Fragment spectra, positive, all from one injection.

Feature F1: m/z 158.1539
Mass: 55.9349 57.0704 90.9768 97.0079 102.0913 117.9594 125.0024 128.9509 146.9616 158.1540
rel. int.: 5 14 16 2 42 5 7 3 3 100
C9H20NO+; most likely C9H19NO as [M+H]+. No structure assigned. This scan alone may not settle the call. Elutes at 4.5 min.
Ranked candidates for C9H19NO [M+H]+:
  3-methyl-N-(2-methylpropyl)butanamide, CC(C)CNC(=O)CC(C)C, p=5%
  N-(2-methylpropyl)pentanamide, CCCCC(=O)NCC(C)C, p=5%
  N,N-dibutylformamide, CCCCN(C=O)CCCC, p=4%
  not listed, p=86%
Peak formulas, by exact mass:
  57.0704: C4H9+
  102.0913: C5H12NO+ (loss of C4H8)
  158.1540: C9H20NO+ precursor

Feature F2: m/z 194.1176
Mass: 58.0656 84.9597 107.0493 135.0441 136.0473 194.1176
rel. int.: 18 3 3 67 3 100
Tentatively (4-carboxyphenyl)methyl-trimethylazanium, C[N+](C)(C)Cc1ccc(C(=O)O)cc1 (C11H16NO2, [M]+). Elutes at 4.6 min.
Ranked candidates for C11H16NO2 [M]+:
  (4-carboxyphenyl)methyl-trimethylazanium, C[N+](C)(C)Cc1ccc(C(=O)O)cc1, p=57%
  (3-carboxyphenyl)methyl-trimethylazanium, C[N+](C)(C)Cc1cccc(C(=O)O)c1, p=6%
  not listed, p=37%
Peak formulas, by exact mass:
  58.0656: C3H8N+
  107.0493: C7H7O+ (loss of C4H9NO)
  135.0441: C8H7O2+ (loss of C3H9N)
  194.1176: C11H16NO2+ precursor

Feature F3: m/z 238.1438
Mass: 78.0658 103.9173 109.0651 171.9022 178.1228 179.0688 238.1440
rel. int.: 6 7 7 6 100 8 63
Ion formula probably C13H20NO3+. Elutes at 4.6 min.
Peak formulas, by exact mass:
  109.0651: C7H9O+
  178.1228: C11H16NO+ (loss of C2H4O2)
  238.1440: C13H20NO3+ precursor

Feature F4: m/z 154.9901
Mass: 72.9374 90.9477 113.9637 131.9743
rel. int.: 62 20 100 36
Likely inorganic or metal-containing ion. Elutes at 4.7 min.

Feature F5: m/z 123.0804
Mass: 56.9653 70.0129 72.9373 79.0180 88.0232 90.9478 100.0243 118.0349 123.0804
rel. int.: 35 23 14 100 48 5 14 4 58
C8H11O+; most likely C8H10O as [M+H]+. No structure assigned. Elutes at 4.8 min.

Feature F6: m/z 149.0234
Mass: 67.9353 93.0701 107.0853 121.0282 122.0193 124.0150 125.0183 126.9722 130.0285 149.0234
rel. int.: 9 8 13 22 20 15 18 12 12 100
Ion formula probably C8H5O3+. Elutes at 4.8 min.

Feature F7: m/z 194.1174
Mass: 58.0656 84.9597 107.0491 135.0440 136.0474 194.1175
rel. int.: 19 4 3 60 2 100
Tentatively (4-carboxyphenyl)methyl-trimethylazanium, C[N+](C)(C)Cc1ccc(C(=O)O)cc1 (C11H16NO2, [M]+). Elutes at 5.1 min.
Ranked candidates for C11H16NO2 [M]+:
  (4-carboxyphenyl)methyl-trimethylazanium, C[N+](C)(C)Cc1ccc(C(=O)O)cc1, p=57%
  (3-carboxyphenyl)methyl-trimethylazanium, C[N+](C)(C)Cc1cccc(C(=O)O)c1, p=6%
  not listed, p=37%
Peak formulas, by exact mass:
  58.0656: C3H8N+
  107.0491: C7H7O+ (loss of C4H9NO)
  135.0440: C8H7O2+ (loss of C3H9N)
  194.1175: C11H16NO2+ precursor

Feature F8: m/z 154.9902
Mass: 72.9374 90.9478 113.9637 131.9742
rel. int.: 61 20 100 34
Likely inorganic or metal-containing ion. Elutes at 5.2 min.

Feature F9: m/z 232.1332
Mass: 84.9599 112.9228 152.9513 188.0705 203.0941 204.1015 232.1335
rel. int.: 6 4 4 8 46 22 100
Likely 7-Diethylamino-4-methylcoumarin, CCN(CC)c1ccc2c(C)cc(=O)oc2c1 (C14H17NO2, [M+H]+). Elutes at 5.3 min.
Ranked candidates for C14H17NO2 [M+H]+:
  7-Diethylamino-4-methylcoumarin, CCN(CC)c1ccc2c(C)cc(=O)oc2c1, p=85%
  not listed, p=15%
Peak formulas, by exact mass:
  188.0705: C11H10NO2+ (loss of C3H8)
  203.0941: C12H13NO2+•
  204.1015: C12H14NO2+ (loss of C2H4)
  232.1335: C14H18NO2+ precursor

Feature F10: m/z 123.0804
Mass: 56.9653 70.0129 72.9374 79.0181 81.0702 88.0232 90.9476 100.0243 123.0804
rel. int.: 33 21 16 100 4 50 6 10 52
C8H11O+; most likely C8H10O as [M+H]+. No structure assigned. Elutes at 5.3 min.

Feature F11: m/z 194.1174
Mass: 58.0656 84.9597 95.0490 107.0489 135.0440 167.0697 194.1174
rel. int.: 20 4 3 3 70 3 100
Tentatively (4-carboxyphenyl)methyl-trimethylazanium, C[N+](C)(C)Cc1ccc(C(=O)O)cc1 (C11H16NO2, [M]+). Elutes at 5.6 min.
Ranked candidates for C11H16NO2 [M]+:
  (4-carboxyphenyl)methyl-trimethylazanium, C[N+](C)(C)Cc1ccc(C(=O)O)cc1, p=57%
  (3-carboxyphenyl)methyl-trimethylazanium, C[N+](C)(C)Cc1cccc(C(=O)O)c1, p=6%
  not listed, p=37%
Peak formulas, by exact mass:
  58.0656: C3H8N+
  95.0490: C6H7O+ (loss of C5H9NO)
  107.0489: C7H7O+ (loss of C4H9NO)
  135.0440: C8H7O2+ (loss of C3H9N)
  194.1174: C11H16NO2+ precursor

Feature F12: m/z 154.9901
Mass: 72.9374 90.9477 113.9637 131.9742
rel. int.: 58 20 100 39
Likely inorganic or metal-containing ion. Elutes at 5.7 min.

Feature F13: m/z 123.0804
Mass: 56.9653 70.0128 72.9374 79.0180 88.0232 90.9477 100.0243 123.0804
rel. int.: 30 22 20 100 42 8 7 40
C8H11O+; most likely C8H10O as [M+H]+. No structure assigned. Elutes at 5.8 min.

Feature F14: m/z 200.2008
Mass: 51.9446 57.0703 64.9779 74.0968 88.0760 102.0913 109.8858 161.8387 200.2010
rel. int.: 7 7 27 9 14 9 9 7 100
C12H26NO+; most likely C12H25NO as [M+H]+. No structure assigned. Elutes at 5.9 min.

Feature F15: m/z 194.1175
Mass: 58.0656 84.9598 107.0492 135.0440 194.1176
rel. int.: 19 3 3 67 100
Tentatively (4-carboxyphenyl)methyl-trimethylazanium, C[N+](C)(C)Cc1ccc(C(=O)O)cc1 (C11H16NO2, [M]+). Elutes at 6.1 min.
Ranked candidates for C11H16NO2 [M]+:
  (4-carboxyphenyl)methyl-trimethylazanium, C[N+](C)(C)Cc1ccc(C(=O)O)cc1, p=58%
  (3-carboxyphenyl)methyl-trimethylazanium, C[N+](C)(C)Cc1cccc(C(=O)O)c1, p=6%
  not listed, p=36%
Peak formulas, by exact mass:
  58.0656: C3H8N+
  107.0492: C7H7O+ (loss of C4H9NO)
  135.0440: C8H7O2+ (loss of C3H9N)
  194.1176: C11H16NO2+ precursor

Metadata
Mass spectrometer: Q Exactive
Study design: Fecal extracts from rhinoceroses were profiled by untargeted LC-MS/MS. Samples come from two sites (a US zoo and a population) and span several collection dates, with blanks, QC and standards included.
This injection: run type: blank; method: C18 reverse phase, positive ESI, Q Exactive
Project: SD Zoo - Rhino fecal samples 2019
MassIVE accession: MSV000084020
